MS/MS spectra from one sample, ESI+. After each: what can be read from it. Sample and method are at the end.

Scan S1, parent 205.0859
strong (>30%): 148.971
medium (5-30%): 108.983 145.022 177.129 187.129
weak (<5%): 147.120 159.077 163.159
Best ion formula, uncertain: C12H13O3+. A better scan would help confirm this. Much of the strong signal is not assigned to this ion. Retention time: 17.6 min.

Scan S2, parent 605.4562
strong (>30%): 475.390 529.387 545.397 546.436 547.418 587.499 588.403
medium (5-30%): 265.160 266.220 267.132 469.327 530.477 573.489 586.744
Best ion formula, uncertain: C40H61O4+. Retention time: 16.9 min.

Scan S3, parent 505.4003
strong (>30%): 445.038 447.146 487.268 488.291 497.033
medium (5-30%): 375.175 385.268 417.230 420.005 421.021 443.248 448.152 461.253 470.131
Best ion formula, uncertain: C30H53N2O4+. A better scan would help confirm this. Much of the strong signal is not assigned to this ion. Retention time: 17.3 min.

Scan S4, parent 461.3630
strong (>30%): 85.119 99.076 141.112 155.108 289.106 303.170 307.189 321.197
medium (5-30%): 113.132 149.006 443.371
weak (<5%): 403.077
The ion is C29H49O4+. A better scan would help confirm this. Much of the strong signal is not assigned to this ion. Retention time: 17.5 min.

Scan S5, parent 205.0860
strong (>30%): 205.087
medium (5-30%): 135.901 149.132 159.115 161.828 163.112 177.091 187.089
The ion is C12H13O3+. A better scan would help confirm this. Retention time: 16.8 min.

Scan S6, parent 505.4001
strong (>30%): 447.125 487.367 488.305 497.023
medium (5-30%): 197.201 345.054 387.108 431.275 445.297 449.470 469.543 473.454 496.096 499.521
Best ion formula, uncertain: C30H53N2O4+. A better scan would help confirm this. Retention time: 18.3 min.

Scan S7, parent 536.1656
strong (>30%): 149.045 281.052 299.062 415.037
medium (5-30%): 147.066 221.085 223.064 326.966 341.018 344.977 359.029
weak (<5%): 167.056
By mass alone: 149.045 C5H9O5+, 147.066 C6H11O4+. No formula scored well. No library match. Retention time: 18.7 min.

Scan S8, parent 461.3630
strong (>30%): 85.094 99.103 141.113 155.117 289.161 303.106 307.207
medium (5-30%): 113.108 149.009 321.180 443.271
Best ion formula, uncertain: C29H49O4+. A better scan would help confirm this. Much of the strong signal is not assigned to this ion. Retention time: 17.3 min.

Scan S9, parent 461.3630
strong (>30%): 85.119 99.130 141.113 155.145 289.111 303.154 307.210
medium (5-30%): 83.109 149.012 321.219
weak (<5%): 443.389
The ion is C29H49O4+. A better scan would help confirm this. Much of the strong signal is not assigned to this ion. Retention time: 17.7 min.

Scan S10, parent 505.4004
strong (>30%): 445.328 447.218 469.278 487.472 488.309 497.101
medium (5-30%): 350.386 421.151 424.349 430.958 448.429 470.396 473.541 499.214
Best ion formula, uncertain: C30H53N2O4+. A better scan would help confirm this. Much of the strong signal is not assigned to this ion. Retention time: 17.7 min.

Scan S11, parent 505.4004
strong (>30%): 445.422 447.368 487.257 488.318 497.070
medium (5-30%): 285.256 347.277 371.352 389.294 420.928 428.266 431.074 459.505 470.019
Best ion formula, uncertain: C30H53N2O4+. A better scan would help confirm this. Much of the strong signal is not assigned to this ion. Retention time: 16.9 min.

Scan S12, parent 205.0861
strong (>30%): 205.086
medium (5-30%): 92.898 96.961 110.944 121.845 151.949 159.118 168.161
Best ion formula, uncertain: C12H13O3+. A better scan would help confirm this. Retention time: 17.7 min.

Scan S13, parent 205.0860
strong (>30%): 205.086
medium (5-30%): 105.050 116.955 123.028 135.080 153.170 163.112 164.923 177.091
Best ion formula, uncertain: C12H13O3+. Retention time: 17.2 min.

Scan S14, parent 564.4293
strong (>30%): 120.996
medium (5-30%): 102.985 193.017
Likely formula C30H58O6S ([M+NH4]+, ion C30H62NO6S+). Confidence 0.83. Retention time: 16.9 min.
Peak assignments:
193.017 C6H9O5S+
120.996 C3H5O3S+
102.985 C3H3O2S+
Chance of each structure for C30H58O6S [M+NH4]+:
Propanoic acid, 3,3'-sulfonylbis-, didodecyl ester, CCCCCCCCCCCCOC(=O)CCS(=O)(=O)CCC(=O)OCCCCCCCCCCCC (0.46)
other (0.54)

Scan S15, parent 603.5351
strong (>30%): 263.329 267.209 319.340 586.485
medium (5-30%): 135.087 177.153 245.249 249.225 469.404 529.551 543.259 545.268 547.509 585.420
The ion is C39H71O4+. A better scan would help confirm this. Retention time: 17.2 min.

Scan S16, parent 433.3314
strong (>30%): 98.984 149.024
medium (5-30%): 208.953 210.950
Best ion formula, uncertain: C27H45O4+. Confidence 0.58. Retention time: 17.1 min.
Peak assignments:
149.024 C8H5O3+
Chance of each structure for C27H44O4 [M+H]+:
2-O-decyl 1-O-nonyl benzene-1,2-dicarboxylate, CCCCCCCCCCOC(=O)c1ccccc1C(=O)OCCCCCCCCC (0.16)
other (0.84)

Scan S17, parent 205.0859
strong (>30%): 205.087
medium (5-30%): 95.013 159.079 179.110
Best ion formula, uncertain: C12H13O3+. Retention time: 17.6 min.

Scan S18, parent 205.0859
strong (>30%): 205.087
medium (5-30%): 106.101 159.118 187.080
Best ion formula, uncertain: C12H13O3+. Retention time: 18.3 min.

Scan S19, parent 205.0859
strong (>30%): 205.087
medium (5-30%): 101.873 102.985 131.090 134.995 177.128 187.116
Best ion formula, uncertain: C12H13O3+. A better scan would help confirm this. Retention time: 17.4 min.

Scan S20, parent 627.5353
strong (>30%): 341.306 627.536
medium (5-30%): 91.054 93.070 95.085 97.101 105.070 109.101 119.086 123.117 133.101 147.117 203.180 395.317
Best ion formula, uncertain: C41H71O4+. Retention time: 16.8 min.
Peak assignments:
627.536 precursor
395.317 C24H43O4+
341.306 C21H41O3+
203.180 C15H23+
147.117 C11H15+
133.101 C10H13+
123.117 C9H15+
119.086 C9H11+
109.101 C8H13+
105.070 C8H9+
97.101 C7H13+
95.085 C7H11+
93.070 C7H9+
91.054 C7H7+

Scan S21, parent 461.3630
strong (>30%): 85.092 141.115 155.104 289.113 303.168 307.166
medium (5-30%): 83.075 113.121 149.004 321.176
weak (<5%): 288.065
Best ion formula, uncertain: C29H49O4+. A better scan would help confirm this. Much of the strong signal is not assigned to this ion. Retention time: 16.9 min.

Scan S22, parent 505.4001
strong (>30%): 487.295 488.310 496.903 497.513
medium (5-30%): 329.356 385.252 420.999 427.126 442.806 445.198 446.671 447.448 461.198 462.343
Best ion formula, uncertain: C30H53N2O4+. A better scan would help confirm this. Much of the strong signal is not assigned to this ion. Retention time: 17.9 min.

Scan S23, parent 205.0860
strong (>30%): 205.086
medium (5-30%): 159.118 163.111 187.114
Best ion formula, uncertain: C12H13O3+. A better scan would help confirm this. Retention time: 17.0 min.

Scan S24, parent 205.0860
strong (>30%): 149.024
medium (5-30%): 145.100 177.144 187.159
Likely formula C12H12O3 ([M+H]+, ion C12H13O3+). Confidence 0.81. Retention time: 16.8 min.
Peak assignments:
149.024 C8H5O3+ (loss of C4H8)
Chance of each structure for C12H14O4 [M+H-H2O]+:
Monobutyl phthalate, CCCCOC(=O)c1ccccc1C(=O)O (0.10)
other (0.90)

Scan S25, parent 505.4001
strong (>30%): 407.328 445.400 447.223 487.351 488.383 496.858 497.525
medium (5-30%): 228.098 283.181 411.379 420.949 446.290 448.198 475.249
Best ion formula, uncertain: C30H53N2O4+. A better scan would help confirm this. Retention time: 18.4 min.

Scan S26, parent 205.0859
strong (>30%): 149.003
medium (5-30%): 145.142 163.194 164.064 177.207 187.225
Best ion formula, uncertain: C12H13O3+. Much of the strong signal is not assigned to this ion. Retention time: 18.3 min.

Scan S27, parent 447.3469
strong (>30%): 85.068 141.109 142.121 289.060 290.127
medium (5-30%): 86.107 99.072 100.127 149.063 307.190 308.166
Best ion formula, uncertain: C28H47O4+. Much of the strong signal is not assigned to this ion. Retention time: 18.4 min.

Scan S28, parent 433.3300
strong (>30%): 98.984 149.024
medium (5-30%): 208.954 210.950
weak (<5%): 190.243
Best ion formula, uncertain: C27H45O4+. Confidence 0.58. Retention time: 17.8 min.
Peak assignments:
149.024 C8H5O3+
Chance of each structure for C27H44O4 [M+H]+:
2-O-decyl 1-O-nonyl benzene-1,2-dicarboxylate, CCCCCCCCCCOC(=O)c1ccccc1C(=O)OCCCCCCCCC (0.16)
other (0.84)

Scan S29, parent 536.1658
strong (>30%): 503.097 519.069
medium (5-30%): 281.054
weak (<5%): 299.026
Likely siloxane background ion. A better scan would help confirm this. Confidence 0.93. Retention time: 18.6 min.

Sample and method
Organism: Homo sapiens
MS platform: LTQ Velos ETD
Clinical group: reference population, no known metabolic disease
Method: LC-MS/MS lipidomics, positive mode
Material: cerebrospinal fluid
Study: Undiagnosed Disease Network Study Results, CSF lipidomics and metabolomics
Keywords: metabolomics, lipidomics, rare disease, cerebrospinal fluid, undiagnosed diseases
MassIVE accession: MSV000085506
